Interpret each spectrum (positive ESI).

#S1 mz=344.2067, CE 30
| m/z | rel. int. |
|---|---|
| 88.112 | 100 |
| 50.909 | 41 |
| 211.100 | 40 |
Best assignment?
Best ion formula, uncertain: C17H30NO6+. This ion alone may not settle the call. The spectrum may be mixed. It comes off at 9.1 min.
Annotated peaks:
88.112 C5H14N+

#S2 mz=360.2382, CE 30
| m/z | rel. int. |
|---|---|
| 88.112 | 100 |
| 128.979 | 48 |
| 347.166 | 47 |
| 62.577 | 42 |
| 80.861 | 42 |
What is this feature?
Best ion formula, uncertain: C18H34NO6+. This scan alone may not settle the call. Much of the strong signal is not assigned to this ion. The spectrum may be mixed. It comes off at 9.1 min.

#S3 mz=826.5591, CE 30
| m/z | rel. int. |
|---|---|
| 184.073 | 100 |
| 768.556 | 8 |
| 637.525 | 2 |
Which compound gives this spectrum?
Best ion formula, uncertain: C45H81NO10P+. The spectrum may be mixed. It comes off at 9.1 min.
Annotated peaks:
184.073 C5H15NO4P+

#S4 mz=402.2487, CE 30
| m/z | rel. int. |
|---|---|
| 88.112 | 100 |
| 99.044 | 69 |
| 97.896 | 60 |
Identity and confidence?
Best ion formula, uncertain: C20H36NO7+. This scan alone may not settle the call. It comes off at 9.1 min.
Annotated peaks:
88.112 C5H14N+
99.044 C5H7O2+

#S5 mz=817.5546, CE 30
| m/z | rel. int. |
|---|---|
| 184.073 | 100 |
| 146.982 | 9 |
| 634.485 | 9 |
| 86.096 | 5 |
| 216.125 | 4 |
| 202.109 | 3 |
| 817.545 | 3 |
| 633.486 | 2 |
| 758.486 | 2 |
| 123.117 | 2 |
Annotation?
Best ion formula, uncertain: C45H80NNaO8P+. What was isolated is the M+1 isotope of that ion. It comes off at 9.1 min.

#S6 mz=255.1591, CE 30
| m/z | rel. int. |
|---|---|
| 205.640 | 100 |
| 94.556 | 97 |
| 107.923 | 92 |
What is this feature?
Best ion formula, uncertain: C14H23O4+. This scan alone may not settle the call. Much of the strong signal is not assigned to this ion. The spectrum may be mixed. It comes off at 9.1 min.

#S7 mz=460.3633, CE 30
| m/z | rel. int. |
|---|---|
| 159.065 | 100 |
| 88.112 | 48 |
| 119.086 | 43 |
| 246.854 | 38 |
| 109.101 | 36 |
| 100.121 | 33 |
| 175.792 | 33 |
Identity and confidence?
Best ion formula, uncertain: C25H50NO6+. The spectrum may be mixed. It comes off at 9.1 min.
Annotated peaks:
109.101 C8H13+
119.086 C9H11+
159.065 C7H11O4+

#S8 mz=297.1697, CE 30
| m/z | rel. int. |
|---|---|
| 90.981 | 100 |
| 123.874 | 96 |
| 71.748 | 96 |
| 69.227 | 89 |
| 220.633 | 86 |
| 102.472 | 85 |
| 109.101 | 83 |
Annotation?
Best ion formula, uncertain: C16H25O5+. This ion alone may not settle the call. Much of the strong signal is not assigned to this ion. The spectrum may be mixed. It comes off at 9.1 min.

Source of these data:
Acquired on: Thermo Orbitrap ID-X Tribrid
Method: positive mode lipidomics, C18
Run type: pooled QC
This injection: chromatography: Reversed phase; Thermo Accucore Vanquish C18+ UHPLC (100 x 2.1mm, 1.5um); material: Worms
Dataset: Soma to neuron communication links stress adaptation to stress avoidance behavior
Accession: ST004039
